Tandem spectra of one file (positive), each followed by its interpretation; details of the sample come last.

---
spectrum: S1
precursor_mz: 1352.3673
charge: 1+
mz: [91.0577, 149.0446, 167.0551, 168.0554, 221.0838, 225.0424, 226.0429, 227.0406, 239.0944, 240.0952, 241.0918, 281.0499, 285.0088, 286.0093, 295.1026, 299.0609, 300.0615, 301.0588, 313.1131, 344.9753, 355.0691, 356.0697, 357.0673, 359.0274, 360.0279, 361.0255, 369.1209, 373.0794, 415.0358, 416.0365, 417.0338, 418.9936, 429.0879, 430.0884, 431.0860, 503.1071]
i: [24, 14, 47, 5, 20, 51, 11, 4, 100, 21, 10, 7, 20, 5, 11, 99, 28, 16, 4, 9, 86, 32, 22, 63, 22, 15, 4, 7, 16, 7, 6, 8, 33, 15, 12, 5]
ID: Likely siloxane background ion. Observed at 969 s. Collision energy 25.

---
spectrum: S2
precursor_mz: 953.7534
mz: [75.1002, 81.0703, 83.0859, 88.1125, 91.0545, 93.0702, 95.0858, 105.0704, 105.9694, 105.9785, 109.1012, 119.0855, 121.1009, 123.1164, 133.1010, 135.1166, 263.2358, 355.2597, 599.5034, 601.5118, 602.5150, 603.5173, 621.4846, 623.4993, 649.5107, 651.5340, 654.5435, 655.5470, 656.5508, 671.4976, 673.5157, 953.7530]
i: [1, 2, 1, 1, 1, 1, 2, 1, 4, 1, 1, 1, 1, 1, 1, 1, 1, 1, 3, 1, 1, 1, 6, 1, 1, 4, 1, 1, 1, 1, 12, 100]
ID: Small ions: 133.1010 C10H13+, 123.1164 C9H15+, 121.1009 C9H13+, 119.0855 C9H11+, 109.1012 C8H13+, 95.0858 C7H11+, 93.0702 C7H9+, 91.0545 C7H7+, 88.1125 C5H14N+, 81.0703 C6H9+. Formula: undetermined. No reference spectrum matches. Observed at 965 s. Collision energy 25.

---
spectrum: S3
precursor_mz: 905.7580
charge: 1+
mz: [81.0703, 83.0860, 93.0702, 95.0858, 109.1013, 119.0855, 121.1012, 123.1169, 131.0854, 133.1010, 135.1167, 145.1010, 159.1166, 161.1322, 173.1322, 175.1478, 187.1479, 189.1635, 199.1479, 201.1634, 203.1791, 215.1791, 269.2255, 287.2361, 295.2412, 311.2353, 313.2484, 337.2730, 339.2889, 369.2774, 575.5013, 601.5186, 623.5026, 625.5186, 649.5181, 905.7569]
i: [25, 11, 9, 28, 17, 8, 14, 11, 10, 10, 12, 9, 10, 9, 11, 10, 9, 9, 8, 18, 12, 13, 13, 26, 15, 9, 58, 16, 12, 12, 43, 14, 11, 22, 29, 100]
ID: Ion formula probably C59H101O6+. Observed at 966 s. Collision energy 25.
Peak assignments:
m/z 81.0703 C6H9+
m/z 83.0860 C6H11+
m/z 93.0702 C7H9+
m/z 95.0858 C7H11+
m/z 109.1013 C8H13+
m/z 119.0855 C9H11+
m/z 121.1012 C9H13+
m/z 123.1169 C9H15+
m/z 131.0854 C10H11+
m/z 133.1010 C10H13+
m/z 135.1167 C10H15+
m/z 145.1010 C11H13+
m/z 159.1166 C12H15+
m/z 161.1322 C12H17+
m/z 173.1322 C13H17+
m/z 175.1478 C13H19+
m/z 187.1479 C14H19+
m/z 189.1635 C14H21+
m/z 199.1479 C15H19+
m/z 201.1634 C15H21+
m/z 203.1791 C15H23+
m/z 215.1791 C16H23+
m/z 337.2730 C21H37O3+
m/z 339.2889 C21H39O3+
m/z 601.5186 C39H69O4+
m/z 623.5026 C41H67O4+
m/z 625.5186 C41H69O4+
m/z 649.5181 C43H69O4+
m/z 905.7569 C59H101O6+ precursor

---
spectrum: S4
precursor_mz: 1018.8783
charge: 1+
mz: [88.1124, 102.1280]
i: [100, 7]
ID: Ion formula probably C66H116NO6+. Observed at 965 s. Collision energy 25.

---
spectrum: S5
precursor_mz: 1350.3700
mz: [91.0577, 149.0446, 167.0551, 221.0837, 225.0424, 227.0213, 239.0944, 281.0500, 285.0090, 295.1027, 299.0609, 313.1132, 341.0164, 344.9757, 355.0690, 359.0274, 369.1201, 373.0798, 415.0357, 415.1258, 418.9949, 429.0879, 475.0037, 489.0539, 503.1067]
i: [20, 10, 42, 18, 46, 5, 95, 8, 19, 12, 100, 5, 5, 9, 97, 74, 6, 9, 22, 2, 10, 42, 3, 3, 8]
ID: Likely siloxane background ion. Observed at 970 s. Collision energy 25.

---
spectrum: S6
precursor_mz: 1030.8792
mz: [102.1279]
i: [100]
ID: Ion formula probably C67H116NO6+. The call may need more than this one scan. Observed at 965 s. Collision energy 25.

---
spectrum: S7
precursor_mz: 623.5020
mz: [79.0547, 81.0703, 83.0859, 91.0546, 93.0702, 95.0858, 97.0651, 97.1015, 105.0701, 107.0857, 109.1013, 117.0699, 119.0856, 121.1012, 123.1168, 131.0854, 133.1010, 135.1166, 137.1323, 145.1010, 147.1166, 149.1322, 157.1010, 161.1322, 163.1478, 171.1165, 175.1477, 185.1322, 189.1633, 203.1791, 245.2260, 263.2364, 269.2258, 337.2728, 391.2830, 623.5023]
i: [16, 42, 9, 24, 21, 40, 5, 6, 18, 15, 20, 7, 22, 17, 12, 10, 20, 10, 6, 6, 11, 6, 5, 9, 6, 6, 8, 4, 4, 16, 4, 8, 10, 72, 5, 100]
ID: Composition C41H67O4+; not identified further. Likely class: Glycerolipids. Observed at 966 s. Collision energy 25.
Peak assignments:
m/z 79.0547 C6H7+
m/z 81.0703 C6H9+
m/z 83.0859 C6H11+
m/z 91.0546 C7H7+
m/z 93.0702 C7H9+
m/z 95.0858 C7H11+
m/z 97.0651 C6H9O+
m/z 97.1015 C7H13+
m/z 105.0701 C8H9+
m/z 107.0857 C8H11+
m/z 109.1013 C8H13+
m/z 117.0699 C9H9+
m/z 119.0856 C9H11+
m/z 121.1012 C9H13+
m/z 123.1168 C9H15+
m/z 131.0854 C10H11+
m/z 133.1010 C10H13+
m/z 135.1166 C10H15+
m/z 137.1323 C10H17+
m/z 145.1010 C11H13+
m/z 147.1166 C11H15+
m/z 149.1322 C11H17+
m/z 157.1010 C12H13+
m/z 161.1322 C12H17+
m/z 163.1478 C12H19+
m/z 171.1165 C13H15+
m/z 175.1477 C13H19+
m/z 185.1322 C14H17+
m/z 189.1633 C14H21+
m/z 203.1791 C15H23+
m/z 245.2260 C18H29+
m/z 263.2364 C18H31O+
m/z 269.2258 C20H29+
m/z 623.5023 C41H67O4+ precursor

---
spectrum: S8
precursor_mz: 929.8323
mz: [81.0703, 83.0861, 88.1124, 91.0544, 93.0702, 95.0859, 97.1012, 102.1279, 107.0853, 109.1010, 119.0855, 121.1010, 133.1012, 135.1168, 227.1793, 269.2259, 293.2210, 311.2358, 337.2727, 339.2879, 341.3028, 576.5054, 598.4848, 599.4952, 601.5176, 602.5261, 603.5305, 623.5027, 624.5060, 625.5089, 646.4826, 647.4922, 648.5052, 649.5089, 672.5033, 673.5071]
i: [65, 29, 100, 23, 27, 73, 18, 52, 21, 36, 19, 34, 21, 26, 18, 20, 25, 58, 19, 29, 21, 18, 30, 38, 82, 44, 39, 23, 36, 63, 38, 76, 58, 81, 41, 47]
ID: Composition C59H110NO6+; not identified further. Likely class: Glycerolipids. What was isolated is the M+1 isotope of that ion. The spectrum may be mixed. Observed at 967 s. Collision energy 25.

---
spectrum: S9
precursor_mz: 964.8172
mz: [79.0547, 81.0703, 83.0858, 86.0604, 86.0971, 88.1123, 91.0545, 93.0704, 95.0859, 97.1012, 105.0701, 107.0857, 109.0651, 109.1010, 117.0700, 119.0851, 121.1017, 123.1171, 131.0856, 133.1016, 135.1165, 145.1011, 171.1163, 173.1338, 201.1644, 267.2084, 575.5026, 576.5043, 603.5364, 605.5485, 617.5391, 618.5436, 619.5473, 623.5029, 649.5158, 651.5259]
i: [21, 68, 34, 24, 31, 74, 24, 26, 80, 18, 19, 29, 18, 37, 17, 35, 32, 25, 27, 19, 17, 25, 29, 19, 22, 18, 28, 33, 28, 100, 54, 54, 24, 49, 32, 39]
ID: Small ions: 145.1011 C11H13+, 135.1165 C10H15+, 133.1016 C10H13+, 131.0856 C10H11+, 123.1171 C9H15+, 121.1017 C9H13+, 119.0851 C9H11+, 117.0700 C9H9+, 109.1010 C8H13+, 109.0651 C7H9O+, 107.0857 C8H11+, 105.0701 C8H9+, 97.1012 C7H13+, 95.0859 C7H11+, 93.0704 C7H9+, 91.0545 C7H7+, 88.1123 C5H14N+, 86.0971 C5H12N+, 86.0604 C4H8NO+, 83.0858 C6H11+, 81.0703 C6H9+, 79.0547 C6H7+. Formula: undetermined. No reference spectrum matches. Observed at 969 s. Collision energy 25.

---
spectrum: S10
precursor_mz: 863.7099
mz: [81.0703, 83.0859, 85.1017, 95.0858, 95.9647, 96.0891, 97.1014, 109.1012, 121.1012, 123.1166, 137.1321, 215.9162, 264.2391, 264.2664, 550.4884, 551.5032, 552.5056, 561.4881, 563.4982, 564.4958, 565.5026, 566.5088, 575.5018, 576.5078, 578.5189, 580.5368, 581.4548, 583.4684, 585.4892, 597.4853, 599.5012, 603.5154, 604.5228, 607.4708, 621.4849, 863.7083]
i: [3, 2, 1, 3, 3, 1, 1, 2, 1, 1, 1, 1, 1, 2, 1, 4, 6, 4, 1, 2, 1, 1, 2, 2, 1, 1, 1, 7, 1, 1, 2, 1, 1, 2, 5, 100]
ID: Ion formula probably C54H96NaO6+. Observed at 965 s. Collision energy 25.
Peak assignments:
m/z 81.0703 C6H9+
m/z 83.0859 C6H11+
m/z 85.1017 C6H13+
m/z 95.0858 C7H11+
m/z 97.1014 C7H13+
m/z 109.1012 C8H13+
m/z 121.1012 C9H13+
m/z 123.1166 C9H15+
m/z 137.1321 C10H17+
m/z 566.5088 C39H66O2+•
m/z 575.5018 C35H68NaO4+
m/z 581.4548 C36H62NaO4+
m/z 583.4684 C36H64NaO4+
m/z 597.4853 C37H66NaO4+
m/z 599.5012 C37H68NaO4+
m/z 604.5228 C40H69NaO2+•
m/z 607.4708 C38H64NaO4+
m/z 621.4849 C39H66NaO4+
m/z 863.7083 C54H96NaO6+ precursor

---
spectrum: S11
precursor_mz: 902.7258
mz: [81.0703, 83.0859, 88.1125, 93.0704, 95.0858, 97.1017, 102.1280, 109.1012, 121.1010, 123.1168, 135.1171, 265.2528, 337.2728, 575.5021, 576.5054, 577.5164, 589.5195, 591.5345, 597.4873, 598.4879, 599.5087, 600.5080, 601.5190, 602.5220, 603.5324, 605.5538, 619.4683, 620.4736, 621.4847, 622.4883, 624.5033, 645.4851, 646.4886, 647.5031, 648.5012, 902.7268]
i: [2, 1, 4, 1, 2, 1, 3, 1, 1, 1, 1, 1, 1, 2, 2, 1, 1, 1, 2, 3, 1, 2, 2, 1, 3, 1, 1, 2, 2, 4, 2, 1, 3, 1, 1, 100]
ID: Composition C57H98NaO6+; not identified further. What was isolated is the M+1 isotope of that ion. Observed at 965 s. Collision energy 25.

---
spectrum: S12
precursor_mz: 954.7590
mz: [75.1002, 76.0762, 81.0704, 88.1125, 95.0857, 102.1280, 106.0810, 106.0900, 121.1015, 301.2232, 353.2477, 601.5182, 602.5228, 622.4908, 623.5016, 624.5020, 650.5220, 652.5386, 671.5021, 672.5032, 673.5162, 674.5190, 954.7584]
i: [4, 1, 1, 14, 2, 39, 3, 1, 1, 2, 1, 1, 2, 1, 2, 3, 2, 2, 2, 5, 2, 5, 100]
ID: Composition C61H102NaO6+; not identified further. What was isolated is the M+1 isotope of that ion. The spectrum may be mixed. Observed at 966 s. Collision energy 25.

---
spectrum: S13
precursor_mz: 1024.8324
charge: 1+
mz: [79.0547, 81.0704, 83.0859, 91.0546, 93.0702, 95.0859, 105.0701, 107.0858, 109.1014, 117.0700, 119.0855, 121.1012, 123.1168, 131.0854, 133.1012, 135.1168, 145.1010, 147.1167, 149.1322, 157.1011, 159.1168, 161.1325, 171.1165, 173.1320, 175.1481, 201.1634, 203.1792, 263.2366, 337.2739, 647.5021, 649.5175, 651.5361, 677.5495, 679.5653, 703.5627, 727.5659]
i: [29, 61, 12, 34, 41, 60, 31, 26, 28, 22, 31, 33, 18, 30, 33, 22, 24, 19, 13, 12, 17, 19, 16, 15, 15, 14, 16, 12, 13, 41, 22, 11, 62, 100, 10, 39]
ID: Ion formula probably C67H110NO6+. Observed at 966 s. Collision energy 25.
Peak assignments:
m/z 79.0547 C6H7+
m/z 81.0704 C6H9+
m/z 83.0859 C6H11+
m/z 91.0546 C7H7+
m/z 93.0702 C7H9+
m/z 95.0859 C7H11+
m/z 105.0701 C8H9+
m/z 107.0858 C8H11+
m/z 109.1014 C8H13+
m/z 117.0700 C9H9+
m/z 119.0855 C9H11+
m/z 121.1012 C9H13+
m/z 123.1168 C9H15+
m/z 131.0854 C10H11+
m/z 133.1012 C10H13+
m/z 135.1168 C10H15+
m/z 145.1010 C11H13+
m/z 147.1167 C11H15+
m/z 149.1322 C11H17+
m/z 157.1011 C12H13+
m/z 159.1168 C12H15+
m/z 161.1325 C12H17+
m/z 171.1165 C13H15+
m/z 173.1320 C13H17+
m/z 175.1481 C13H19+
m/z 201.1634 C15H21+
m/z 203.1792 C15H23+
m/z 263.2366 C18H31O+
m/z 337.2739 C21H37O3+
m/z 647.5021 C43H67O4+
m/z 649.5175 C43H69O4+
m/z 651.5361 C43H71O4+
m/z 677.5495 C45H73O4+
m/z 679.5653 C45H75O4+
m/z 727.5659 C49H75O4+

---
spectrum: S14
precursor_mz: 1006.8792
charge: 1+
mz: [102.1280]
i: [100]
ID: Ion formula probably C65H116NO6+. This scan alone may not settle the call. Observed at 970 s. Collision energy 25.

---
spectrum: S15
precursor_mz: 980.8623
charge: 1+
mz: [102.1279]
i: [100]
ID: Ion formula probably C63H114NO6+. This scan alone may not settle the call. Observed at 967 s. Collision energy 25.

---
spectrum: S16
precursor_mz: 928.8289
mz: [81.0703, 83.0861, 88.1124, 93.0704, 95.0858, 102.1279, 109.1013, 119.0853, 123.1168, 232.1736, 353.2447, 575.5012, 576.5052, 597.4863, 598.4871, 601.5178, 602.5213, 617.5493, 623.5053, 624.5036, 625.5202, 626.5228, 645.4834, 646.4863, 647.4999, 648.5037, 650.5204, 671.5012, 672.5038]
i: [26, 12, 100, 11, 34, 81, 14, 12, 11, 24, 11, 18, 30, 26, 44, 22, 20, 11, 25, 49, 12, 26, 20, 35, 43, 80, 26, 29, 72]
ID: Ion formula probably C59H110NO6+. This scan alone may not settle the call. The spectrum may be mixed. Observed at 966 s. Collision energy 25.

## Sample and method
Organism: Mus musculus
MS platform: Thermo Q Exactive Plus Orbitrap
Study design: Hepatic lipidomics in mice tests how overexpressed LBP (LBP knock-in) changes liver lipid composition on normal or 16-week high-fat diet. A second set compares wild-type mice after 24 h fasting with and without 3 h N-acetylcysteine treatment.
Sample metadata: time: 3 h NAC; method: positive mode, reversed phase C18; material: liver; treatment: 24 h fasting then N-acetylcysteine; genotype: wild type
Title: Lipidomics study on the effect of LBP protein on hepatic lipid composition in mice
